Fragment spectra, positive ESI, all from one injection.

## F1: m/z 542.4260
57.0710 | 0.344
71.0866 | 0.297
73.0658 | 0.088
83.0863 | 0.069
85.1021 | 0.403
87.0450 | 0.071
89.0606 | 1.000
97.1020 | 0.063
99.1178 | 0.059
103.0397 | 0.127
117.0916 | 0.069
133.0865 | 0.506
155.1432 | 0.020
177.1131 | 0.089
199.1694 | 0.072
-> By mass alone: 103.0397 C4H7O3+, 99.1178 C7H15+, 97.1020 C7H13+, 89.0606 C4H9O2+, 87.0450 C4H7O2+, 85.1021 C6H13+, 83.0863 C6H11+, 73.0658 C4H9O+, 71.0866 C5H11+, 57.0710 C4H9+. Retention 1.3 min.

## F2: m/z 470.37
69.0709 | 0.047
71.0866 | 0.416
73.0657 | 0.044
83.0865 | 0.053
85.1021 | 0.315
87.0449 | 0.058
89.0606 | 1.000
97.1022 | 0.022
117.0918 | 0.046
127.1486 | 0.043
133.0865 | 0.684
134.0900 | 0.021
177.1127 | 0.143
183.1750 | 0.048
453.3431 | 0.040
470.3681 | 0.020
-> By mass alone: 89.0606 C4H9O2+, 87.0449 C4H7O2+, 85.1021 C6H13+, 83.0865 C6H11+, 71.0866 C5H11+. Retention 1.3 min.

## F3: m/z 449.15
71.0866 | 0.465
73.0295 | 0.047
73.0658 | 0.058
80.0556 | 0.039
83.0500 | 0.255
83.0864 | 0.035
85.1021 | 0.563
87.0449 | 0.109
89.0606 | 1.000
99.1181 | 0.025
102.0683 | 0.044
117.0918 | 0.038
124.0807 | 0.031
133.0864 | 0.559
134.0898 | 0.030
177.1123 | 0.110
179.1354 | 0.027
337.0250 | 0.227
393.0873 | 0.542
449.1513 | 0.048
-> By mass alone: 89.0606 C4H9O2+, 87.0449 C4H7O2+, 85.1021 C6H13+, 73.0658 C4H9O+, 71.0866 C5H11+. Retention 1.3 min.

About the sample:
Sample origin: Nocardioides_sp
MS platform: Q Exactive
Preparation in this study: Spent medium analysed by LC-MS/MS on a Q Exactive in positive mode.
Strain: URHA0020
Material: spent medium
Treatment: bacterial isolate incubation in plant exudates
Method: Q Exactive, positive mode, LC-MS/MS
Project: Avena isolates exudates uptake
Repository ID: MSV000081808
